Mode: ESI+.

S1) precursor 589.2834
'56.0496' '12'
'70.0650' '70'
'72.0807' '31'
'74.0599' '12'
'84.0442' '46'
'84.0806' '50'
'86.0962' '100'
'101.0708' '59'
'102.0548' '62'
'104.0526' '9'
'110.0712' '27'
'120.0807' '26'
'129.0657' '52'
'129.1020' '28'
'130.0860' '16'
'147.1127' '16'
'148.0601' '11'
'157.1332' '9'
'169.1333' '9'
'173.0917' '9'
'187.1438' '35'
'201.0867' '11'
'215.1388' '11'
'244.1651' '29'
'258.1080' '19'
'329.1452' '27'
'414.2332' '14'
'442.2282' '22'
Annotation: Likely formula C24H40N6O11 ([M+H]+, ion C24H41N6O11+). A better scan would help confirm this. Confidence 0.82. Retention 198 s.
Assigned peaks: 56.0496 C3H6N+; 70.0650 C4H8N+; 72.0807 C4H10N+; 74.0599 C3H8NO+; 84.0442 C4H6NO+; 84.0806 C5H10N+; 86.0962 C5H12N+; 101.0708 C4H9N2O+; 102.0548 C4H8NO2+; 110.0712 C5H8N3+; 120.0807 C8H10N+; 129.0657 C5H9N2O2+; 129.1020 C6H13N2O+; 130.0860 C6H12NO2+; 147.1127 C6H15N2O2+; 148.0601 C5H10NO4+; 157.1332 C8H17N2O+; 169.1333 C9H17N2O+; 173.0917 C7H13N2O3+; 187.1438 C9H19N2O2+; 201.0867 C8H13N2O4+; 215.1388 C10H19N2O3+; 244.1651 C11H22N3O3+; 258.1080 C10H16N3O5+; 329.1452 C13H21N4O6+

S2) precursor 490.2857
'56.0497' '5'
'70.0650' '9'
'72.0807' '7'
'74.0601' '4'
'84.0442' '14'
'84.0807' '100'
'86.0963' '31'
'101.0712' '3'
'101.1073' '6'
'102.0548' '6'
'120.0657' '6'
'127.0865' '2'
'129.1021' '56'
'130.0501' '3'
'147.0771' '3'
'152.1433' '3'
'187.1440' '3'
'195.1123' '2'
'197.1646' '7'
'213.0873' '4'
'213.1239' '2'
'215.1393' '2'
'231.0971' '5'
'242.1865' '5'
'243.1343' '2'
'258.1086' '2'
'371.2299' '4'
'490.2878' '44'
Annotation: Likely formula C21H39N5O8 ([M+H]+, ion C21H40N5O8+). Confidence 0.84. Retention 78 s.
Assigned peaks: 56.0497 C3H6N+; 70.0650 C4H8N+; 72.0807 C4H10N+; 74.0601 C3H8NO+; 84.0442 C4H6NO+; 84.0807 C5H10N+; 86.0963 C5H12N+; 101.1073 C5H13N2+; 102.0548 C4H8NO2+; 120.0657 C4H10NO3+; 129.1021 C6H13N2O+; 197.1646 C11H21N2O+; 231.0971 C9H15N2O5+; 242.1865 C12H24N3O2+; 490.2878 C21H40N5O8+ (precursor)

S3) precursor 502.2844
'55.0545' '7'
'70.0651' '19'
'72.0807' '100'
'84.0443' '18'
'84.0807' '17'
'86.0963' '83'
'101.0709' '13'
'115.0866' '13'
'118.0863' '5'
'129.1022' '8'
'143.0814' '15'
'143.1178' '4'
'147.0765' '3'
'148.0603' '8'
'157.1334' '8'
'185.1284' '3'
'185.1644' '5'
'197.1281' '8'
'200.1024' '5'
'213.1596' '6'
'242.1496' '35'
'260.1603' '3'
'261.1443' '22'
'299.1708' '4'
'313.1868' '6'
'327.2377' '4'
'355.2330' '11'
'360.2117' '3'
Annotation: Ion formula probably C22H40N5O8+. Confidence 0.66. Retention 214 s.
Assigned peaks: 55.0545 C4H7+; 70.0651 C4H8N+; 72.0807 C4H10N+; 84.0443 C4H6NO+; 84.0807 C5H10N+; 86.0963 C5H12N+; 101.0709 C4H9N2O+; 115.0866 C5H11N2O+; 118.0863 C5H12NO2+; 129.1022 C6H13N2O+; 143.0814 C6H11N2O2+; 143.1178 C7H15N2O+; 148.0603 C5H10NO4+; 157.1334 C8H17N2O+; 185.1644 C10H21N2O+; 197.1281 C10H17N2O2+; 200.1024 C8H14N3O3+; 213.1596 C11H21N2O2+; 242.1496 C11H20N3O3+; 261.1443 C11H21N2O5+; 313.1868 C14H25N4O4+; 327.2377 C16H31N4O3+

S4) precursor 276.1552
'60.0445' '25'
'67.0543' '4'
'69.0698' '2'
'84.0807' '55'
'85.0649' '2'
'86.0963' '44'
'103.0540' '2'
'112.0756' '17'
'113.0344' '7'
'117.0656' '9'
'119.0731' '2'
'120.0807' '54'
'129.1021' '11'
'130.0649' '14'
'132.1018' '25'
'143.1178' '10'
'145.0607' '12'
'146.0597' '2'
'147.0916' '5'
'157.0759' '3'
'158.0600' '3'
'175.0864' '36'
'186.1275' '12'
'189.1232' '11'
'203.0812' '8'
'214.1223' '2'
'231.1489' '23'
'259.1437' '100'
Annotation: Likely formula C11H21N3O5 ([M+H]+, ion C11H22N3O5+). A better scan would help confirm this. Confidence 0.77. Retention 157 s.
Possible structures for C11H21N3O5 [M+H]+ (probability): 0.33 Ser-Gly-Leu, CC(C)CC(NC(=O)CNC(=O)C(N)CO)C(=O)O; 0.04 Ser-Gly-Ile, CCC(C)C(NC(=O)CNC(=O)C(N)CO)C(=O)O; 0.63 something else
Assigned peaks: 60.0445 C2H6NO+; 67.0543 C5H7+; 84.0807 C5H10N+; 86.0963 C5H12N+; 112.0756 C6H10NO+; 113.0344 C4H5N2O2+; 117.0656 C4H9N2O2+; 120.0807 C8H10N+; 129.1021 C6H13N2O+; 130.0649 C9H8N+; 132.1018 C6H14NO2+; 143.1178 C7H15N2O+; 145.0607 C5H9N2O3+; 147.0916 C9H11N2+; 175.0864 C10H11N2O+; 189.1232 C8H17N2O3+

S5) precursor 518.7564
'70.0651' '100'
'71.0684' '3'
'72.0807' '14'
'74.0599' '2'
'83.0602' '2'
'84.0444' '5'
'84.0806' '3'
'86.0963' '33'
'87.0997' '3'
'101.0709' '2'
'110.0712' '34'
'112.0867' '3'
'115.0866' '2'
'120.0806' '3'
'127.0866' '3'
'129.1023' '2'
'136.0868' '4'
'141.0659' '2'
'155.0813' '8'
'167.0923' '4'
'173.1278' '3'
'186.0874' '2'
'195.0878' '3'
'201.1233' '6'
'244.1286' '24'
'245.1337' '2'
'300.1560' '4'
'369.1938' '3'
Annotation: By mass alone: 155.0813 C7H11N2O2+, 110.0712 C5H8N3+, 86.0963 C5H12N+, 84.0444 C4H6NO+, 72.0807 C4H10N+, 70.0651 C4H8N+. Commonly read as 110.0712 (histidine immonium), 86.0963 (leucine or isoleucine immonium), 70.0651 (proline immonium), though other structures fit. Retention 225 s.

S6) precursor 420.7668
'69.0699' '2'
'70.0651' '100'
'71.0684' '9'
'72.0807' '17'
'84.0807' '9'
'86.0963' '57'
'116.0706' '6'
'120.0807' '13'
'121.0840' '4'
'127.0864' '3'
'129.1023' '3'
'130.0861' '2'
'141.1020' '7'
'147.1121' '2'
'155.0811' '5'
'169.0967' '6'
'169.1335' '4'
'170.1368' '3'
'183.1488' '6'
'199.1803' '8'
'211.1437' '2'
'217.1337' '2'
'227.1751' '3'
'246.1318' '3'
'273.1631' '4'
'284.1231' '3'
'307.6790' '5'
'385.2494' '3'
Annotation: By mass alone: 169.0967 C8H13N2O2+, 155.0811 C7H11N2O2+, 141.1020 C7H13N2O+, 120.0807 C8H10N+, 116.0706 C5H10NO2+, 86.0963 C5H12N+, 84.0807 C5H10N+, 72.0807 C4H10N+, 70.0651 C4H8N+. Commonly read as 86.0963 (leucine or isoleucine immonium), 70.0651 (proline immonium), though other structures fit. Retention 230 s.

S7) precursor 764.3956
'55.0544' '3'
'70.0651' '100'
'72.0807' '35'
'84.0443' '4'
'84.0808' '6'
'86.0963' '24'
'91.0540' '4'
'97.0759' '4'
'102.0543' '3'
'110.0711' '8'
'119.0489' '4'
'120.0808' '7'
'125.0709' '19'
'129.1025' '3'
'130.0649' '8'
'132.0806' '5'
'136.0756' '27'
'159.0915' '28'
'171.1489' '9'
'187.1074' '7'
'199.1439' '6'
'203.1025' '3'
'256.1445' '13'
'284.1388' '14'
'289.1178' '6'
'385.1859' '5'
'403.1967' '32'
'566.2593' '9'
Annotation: [M+H]+ of C39H53N7O9; probably CC(C)C(N)C(=O)NC(C(=O)NC(Cc1ccc(O)cc1)C(=O)N1CCCC1C(=O)NC(Cc1c[nH]c2ccccc12)C(=O)NC(C(=O)O)C(C)O)C(C)C or a near isomer. Class: Polypeptides. Confidence 0.76. Retention 262 s.
Possible structures for C39H53N7O9 [M+H]+ (probability): 0.76 CC(C)C(N)C(=O)NC(C(=O)NC(Cc1ccc(O)cc1)C(=O)N1CCCC1C(=O)NC(Cc1c[nH]c2ccccc12)C(=O)NC(C(=O)O)C(C)O)C(C)C; 0.24 something else
Assigned peaks: 70.0651 C4H8N+; 72.0807 C4H10N+; 84.0443 C4H6NO+; 84.0808 C5H10N+; 86.0963 C5H12N+; 110.0711 C5H8N3+; 119.0489 C8H7O+; 120.0808 C8H10N+; 125.0709 C6H9N2O+; 130.0649 C9H8N+; 132.0806 C9H10N+; 136.0756 C8H10NO+; 159.0915 C10H11N2+; 171.1489 C9H19N2O+; 187.1074 C8H15N2O3+; 199.1439 C10H19N2O2+; 256.1445 C15H18N3O+; 284.1388 C16H18N3O2+; 289.1178 C15H17N2O4+; 566.2593 C29H36N5O7+

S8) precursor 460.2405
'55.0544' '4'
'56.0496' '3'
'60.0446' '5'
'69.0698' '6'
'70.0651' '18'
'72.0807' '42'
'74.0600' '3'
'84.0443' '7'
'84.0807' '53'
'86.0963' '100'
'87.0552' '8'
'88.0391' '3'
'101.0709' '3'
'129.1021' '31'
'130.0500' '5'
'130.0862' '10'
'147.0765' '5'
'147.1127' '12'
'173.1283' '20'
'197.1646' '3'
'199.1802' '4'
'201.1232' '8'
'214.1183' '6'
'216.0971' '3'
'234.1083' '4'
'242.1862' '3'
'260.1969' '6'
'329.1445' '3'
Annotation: Likely formula C19H33N5O8 ([M+H]+, ion C19H34N5O8+). A better scan would help confirm this. Confidence 0.80. Retention 198 s.
Assigned peaks: 60.0446 C2H6NO+; 69.0698 C5H9+; 70.0651 C4H8N+; 72.0807 C4H10N+; 84.0443 C4H6NO+; 84.0807 C5H10N+; 86.0963 C5H12N+; 87.0552 C3H7N2O+; 129.1021 C6H13N2O+; 130.0500 C5H8NO3+; 130.0862 C6H12NO2+; 147.0765 C5H11N2O3+; 147.1127 C6H15N2O2+; 173.1283 C8H17N2O2+; 201.1232 C9H17N2O3+; 214.1183 C9H16N3O3+; 234.1083 C8H16N3O5+; 260.1969 C12H26N3O3+

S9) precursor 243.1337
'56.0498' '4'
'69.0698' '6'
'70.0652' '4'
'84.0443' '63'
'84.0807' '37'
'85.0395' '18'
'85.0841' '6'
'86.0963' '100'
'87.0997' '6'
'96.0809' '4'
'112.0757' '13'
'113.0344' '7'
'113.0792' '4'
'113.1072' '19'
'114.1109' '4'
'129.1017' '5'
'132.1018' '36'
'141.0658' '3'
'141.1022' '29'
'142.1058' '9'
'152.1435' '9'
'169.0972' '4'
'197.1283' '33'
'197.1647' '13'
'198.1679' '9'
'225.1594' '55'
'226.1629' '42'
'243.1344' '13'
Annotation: Likely formula C11H18N2O4 ([M+H]+, ion C11H19N2O4+). Class: Carboxylic acids and derivatives. Confidence 0.88. Retention 151 s.
Assigned peaks: 69.0698 C5H9+; 84.0443 C4H6NO+; 84.0807 C5H10N+; 85.0395 C3H5N2O+; 86.0963 C5H12N+; 112.0757 C6H10NO+; 113.0344 C4H5N2O2+; 113.1072 C6H13N2+; 129.1017 C6H13N2O+; 132.1018 C6H14NO2+; 141.1022 C7H13N2O+; 152.1435 C10H18N+; 169.0972 C8H13N2O2+; 197.1283 C10H17N2O2+; 243.1344 C11H19N2O4+ (precursor)

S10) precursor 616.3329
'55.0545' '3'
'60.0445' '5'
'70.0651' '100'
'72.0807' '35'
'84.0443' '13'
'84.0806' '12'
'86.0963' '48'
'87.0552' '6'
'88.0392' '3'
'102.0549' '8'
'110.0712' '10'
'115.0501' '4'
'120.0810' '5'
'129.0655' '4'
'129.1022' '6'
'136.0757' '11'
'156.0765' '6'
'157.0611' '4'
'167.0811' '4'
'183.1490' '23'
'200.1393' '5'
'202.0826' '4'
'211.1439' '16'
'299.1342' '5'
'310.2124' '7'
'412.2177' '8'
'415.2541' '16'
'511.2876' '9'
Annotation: Formula candidates: C31H46N5O8+ (100% of fragment height). By mass alone: 156.0765 C6H10N3O2+, 136.0757 C8H10NO+, 129.1022 C6H13N2O+, 110.0712 C5H8N3+, 102.0549 C4H8NO2+, 87.0552 C3H7N2O+, 86.0963 C5H12N+, 84.0806 C5H10N+, 84.0443 C4H6NO+, 72.0807 C4H10N+, 70.0651 C4H8N+, 60.0445 C2H6NO+. Commonly read as 86.0963 (leucine or isoleucine immonium), 70.0651 (proline immonium), though other structures fit. Retention 216 s.

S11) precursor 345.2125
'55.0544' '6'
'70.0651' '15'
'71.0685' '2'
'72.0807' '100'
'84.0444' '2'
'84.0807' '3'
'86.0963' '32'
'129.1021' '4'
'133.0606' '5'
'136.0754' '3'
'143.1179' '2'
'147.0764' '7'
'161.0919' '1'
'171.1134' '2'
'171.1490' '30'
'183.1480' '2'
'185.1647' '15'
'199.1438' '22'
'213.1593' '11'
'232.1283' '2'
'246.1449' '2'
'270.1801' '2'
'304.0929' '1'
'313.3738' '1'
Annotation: Likely formula C15H28N4O5 ([M+H]+, ion C15H29N4O5+). Confidence 0.77. Retention 92 s.
Assigned peaks: 55.0544 C4H7+; 70.0651 C4H8N+; 72.0807 C4H10N+; 86.0963 C5H12N+; 133.0606 C4H9N2O3+; 147.0764 C5H11N2O3+; 171.1490 C9H19N2O+; 185.1647 C10H21N2O+; 199.1438 C10H19N2O2+; 213.1593 C11H21N2O2+

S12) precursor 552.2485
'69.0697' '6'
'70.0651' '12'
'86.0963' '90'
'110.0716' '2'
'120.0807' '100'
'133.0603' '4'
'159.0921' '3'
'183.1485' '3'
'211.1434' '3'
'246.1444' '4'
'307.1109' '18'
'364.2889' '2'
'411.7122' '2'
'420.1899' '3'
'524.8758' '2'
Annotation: Ion formula probably C25H38N5O7S+. Confidence 0.56. Retention 284 s.
Assigned peaks: 69.0697 C5H9+; 70.0651 C4H8N+; 86.0963 C5H12N+; 120.0807 C8H10N+; 133.0603 C4H9N2O3+; 307.1109 C15H19N2O3S+

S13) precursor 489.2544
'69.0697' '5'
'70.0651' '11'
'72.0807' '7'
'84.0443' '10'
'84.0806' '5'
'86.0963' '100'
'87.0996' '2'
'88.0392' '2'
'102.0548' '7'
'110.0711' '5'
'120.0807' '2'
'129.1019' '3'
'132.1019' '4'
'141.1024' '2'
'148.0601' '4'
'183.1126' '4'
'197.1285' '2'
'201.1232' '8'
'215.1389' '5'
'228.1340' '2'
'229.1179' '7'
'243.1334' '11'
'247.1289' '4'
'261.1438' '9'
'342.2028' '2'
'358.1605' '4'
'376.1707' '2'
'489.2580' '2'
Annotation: Likely formula C21H36N4O9 ([M+H]+, ion C21H37N4O9+). Class: Polypeptides. Confidence 0.90. Retention 224 s.
Assigned peaks: 69.0697 C5H9+; 70.0651 C4H8N+; 72.0807 C4H10N+; 84.0443 C4H6NO+; 84.0806 C5H10N+; 86.0963 C5H12N+; 102.0548 C4H8NO2+; 110.0711 C5H8N3+; 132.1019 C6H14NO2+; 201.1232 C9H17N2O3+; 215.1389 C10H19N2O3+; 229.1179 C10H17N2O4+; 243.1334 C11H19N2O4+; 247.1289 C10H19N2O5+; 261.1438 C11H21N2O5+; 489.2580 C21H37N4O9+ (precursor)

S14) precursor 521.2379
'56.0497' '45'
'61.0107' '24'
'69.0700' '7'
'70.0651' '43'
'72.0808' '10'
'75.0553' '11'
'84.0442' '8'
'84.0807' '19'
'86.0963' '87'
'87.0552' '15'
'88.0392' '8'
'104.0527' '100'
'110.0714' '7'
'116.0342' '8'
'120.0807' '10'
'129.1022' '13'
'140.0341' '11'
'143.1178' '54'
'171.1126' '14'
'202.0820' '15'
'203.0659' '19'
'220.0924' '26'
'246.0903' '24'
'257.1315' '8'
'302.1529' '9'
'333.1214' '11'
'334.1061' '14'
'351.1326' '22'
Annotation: Likely formula C20H36N6O8S ([M+H]+, ion C20H37N6O8S+). Confidence 0.77. Retention 206 s.
Assigned peaks: 56.0497 C3H6N+; 61.0107 C2H5S+; 69.0700 C5H9+; 70.0651 C4H8N+; 72.0808 C4H10N+; 75.0553 C2H7N2O+; 84.0442 C4H6NO+; 84.0807 C5H10N+; 86.0963 C5H12N+; 87.0552 C3H7N2O+; 88.0392 C3H6NO2+; 104.0527 C4H10NS+; 110.0714 C5H8N3+; 116.0342 C4H6NO3+; 120.0807 C8H10N+; 129.1022 C6H13N2O+; 140.0341 C6H6NO3+; 143.1178 C7H15N2O+; 171.1126 C8H15N2O2+; 202.0820 C7H12N3O4+; 203.0659 C7H11N2O5+; 220.0924 C7H14N3O5+; 302.1529 C13H24N3O3S+; 333.1214 C12H21N4O5S+; 334.1061 C12H20N3O6S+; 351.1326 C12H23N4O6S+

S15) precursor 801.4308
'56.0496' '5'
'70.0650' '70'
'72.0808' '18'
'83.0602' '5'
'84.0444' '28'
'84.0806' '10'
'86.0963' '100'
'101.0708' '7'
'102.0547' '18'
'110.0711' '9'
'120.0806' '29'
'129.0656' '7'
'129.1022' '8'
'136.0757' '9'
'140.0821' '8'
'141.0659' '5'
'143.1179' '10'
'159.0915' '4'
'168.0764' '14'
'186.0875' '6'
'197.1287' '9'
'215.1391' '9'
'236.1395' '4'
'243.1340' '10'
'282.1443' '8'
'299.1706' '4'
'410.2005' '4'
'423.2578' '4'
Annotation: By mass alone: 168.0764 C7H10N3O2+, 143.1179 C7H15N2O+, 141.0659 C6H9N2O2+, 140.0821 C6H10N3O+, 136.0757 C8H10NO+, 129.1022 C6H13N2O+, 129.0656 C5H9N2O2+, 120.0806 C8H10N+, 110.0711 C5H8N3+, 102.0547 C4H8NO2+, 101.0708 C4H9N2O+, 86.0963 C5H12N+, 84.0806 C5H10N+, 84.0444 C4H6NO+, 72.0808 C4H10N+, 70.0650 C4H8N+, 56.0496 C3H6N+. Commonly read as 120.0806 (phenylalanine immonium), 86.0963 (leucine or isoleucine immonium), 84.0444 (glutamate or glutamine fragment), though other structures fit. Retention 279 s.

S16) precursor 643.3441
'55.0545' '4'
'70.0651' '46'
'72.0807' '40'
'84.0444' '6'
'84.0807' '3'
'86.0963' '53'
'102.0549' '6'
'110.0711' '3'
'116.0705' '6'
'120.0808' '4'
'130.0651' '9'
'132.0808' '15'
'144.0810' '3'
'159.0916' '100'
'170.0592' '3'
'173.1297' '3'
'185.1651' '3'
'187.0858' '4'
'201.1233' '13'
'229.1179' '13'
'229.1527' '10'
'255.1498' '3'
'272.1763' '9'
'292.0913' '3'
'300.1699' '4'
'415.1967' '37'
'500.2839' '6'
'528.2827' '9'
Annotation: Formula candidates: C32H47N6O8+ (100% of fragment height). By mass alone: 159.0916 C10H11N2+, 132.0808 C9H10N+, 130.0651 C9H8N+, 116.0705 C5H10NO2+, 102.0549 C4H8NO2+, 86.0963 C5H12N+, 84.0444 C4H6NO+, 72.0807 C4H10N+, 70.0651 C4H8N+. Commonly read as 159.0916 (tryptophan immonium), 86.0963 (leucine or isoleucine immonium), 70.0651 (proline immonium), though other structures fit. Retention 272 s.

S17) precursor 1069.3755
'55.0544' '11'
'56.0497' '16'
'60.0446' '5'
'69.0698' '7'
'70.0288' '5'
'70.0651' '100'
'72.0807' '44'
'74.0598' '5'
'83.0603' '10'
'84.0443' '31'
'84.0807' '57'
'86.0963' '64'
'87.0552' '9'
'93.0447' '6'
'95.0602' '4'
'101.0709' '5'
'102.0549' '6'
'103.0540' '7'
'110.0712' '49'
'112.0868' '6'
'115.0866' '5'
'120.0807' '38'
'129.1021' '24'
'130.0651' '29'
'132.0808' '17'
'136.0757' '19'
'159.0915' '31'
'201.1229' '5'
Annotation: By mass alone: 159.0915 C10H11N2+, 136.0757 C8H10NO+, 132.0808 C9H10N+, 130.0651 C9H8N+, 129.1021 C6H13N2O+, 120.0807 C8H10N+, 115.0866 C5H11N2O+, 112.0868 C5H10N3+, 110.0712 C5H8N3+, 103.0540 C8H7+, 102.0549 C4H8NO2+, 101.0709 C4H9N2O+, 93.0447 C5H5N2+, 87.0552 C3H7N2O+, 86.0963 C5H12N+, 84.0807 C5H10N+, 84.0443 C4H6NO+, 83.0603 C4H7N2+, 74.0598 C3H8NO+, 72.0807 C4H10N+, 70.0651 C4H8N+, 69.0698 C5H9+, 60.0446 C2H6NO+, 56.0497 C3H6N+, 55.0544 C4H7+. Commonly read as 159.0915 (tryptophan immonium), 136.0757 (tyrosine immonium), 130.0651 (indole methylene), though other structures fit. Retention 287 s.

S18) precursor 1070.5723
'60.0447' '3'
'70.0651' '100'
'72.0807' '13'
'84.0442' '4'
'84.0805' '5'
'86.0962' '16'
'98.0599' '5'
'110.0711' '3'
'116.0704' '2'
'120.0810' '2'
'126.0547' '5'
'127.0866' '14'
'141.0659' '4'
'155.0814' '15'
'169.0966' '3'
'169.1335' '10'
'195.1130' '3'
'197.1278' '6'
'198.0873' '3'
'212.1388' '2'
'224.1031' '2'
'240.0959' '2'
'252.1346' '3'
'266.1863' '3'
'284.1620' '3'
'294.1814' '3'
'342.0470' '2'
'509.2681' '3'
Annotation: By mass alone: 169.1335 C9H17N2O+, 155.0814 C7H11N2O2+, 127.0866 C6H11N2O+, 126.0547 C6H8NO2+, 86.0962 C5H12N+, 84.0805 C5H10N+, 72.0807 C4H10N+, 70.0651 C4H8N+. Commonly read as 86.0962 (leucine or isoleucine immonium), 70.0651 (proline immonium), though other structures fit. Retention 261 s.

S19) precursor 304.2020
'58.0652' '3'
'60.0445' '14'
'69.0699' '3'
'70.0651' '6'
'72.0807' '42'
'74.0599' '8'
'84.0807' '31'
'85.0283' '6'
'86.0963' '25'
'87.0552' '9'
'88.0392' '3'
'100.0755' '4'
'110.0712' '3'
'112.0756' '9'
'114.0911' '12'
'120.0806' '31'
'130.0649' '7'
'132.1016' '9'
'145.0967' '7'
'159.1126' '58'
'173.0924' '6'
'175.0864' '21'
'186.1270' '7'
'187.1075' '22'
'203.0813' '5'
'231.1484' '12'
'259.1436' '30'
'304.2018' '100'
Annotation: Formula candidates: C17H26N3O2+ (91% of fragment height). Precursor loses C2H7N to 259.1436. By mass alone: 159.1126 C7H15N2O2+, 145.0967 C6H13N2O2+, 132.1016 C6H14NO2+, 130.0649 C9H8N+, 120.0806 C8H10N+, 114.0911 C6H12NO+, 112.0756 C6H10NO+, 110.0712 C5H8N3+, 100.0755 C5H10NO+, 88.0392 C3H6NO2+, 87.0552 C3H7N2O+, 86.0963 C5H12N+, 85.0283 C4H5O2+, 84.0807 C5H10N+, 74.0599 C3H8NO+, 72.0807 C4H10N+, 70.0651 C4H8N+, 69.0699 C5H9+, 60.0445 C2H6NO+, 58.0652 C3H8N+. Commonly read as 120.0806 (phenylalanine immonium), 86.0963 (leucine or isoleucine immonium), 84.0807 (lysine or pipecolate immonium), though other structures fit. Retention 185 s.

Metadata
Organism: Mus musculus
MS platform: Q Exactive
Preparation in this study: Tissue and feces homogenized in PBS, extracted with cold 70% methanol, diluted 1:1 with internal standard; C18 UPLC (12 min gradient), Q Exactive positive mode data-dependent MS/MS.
Sample metadata: genotype: wild type; material: duodenum; extract: 70% methanol
Study: BAAT knockout mouse metabolome
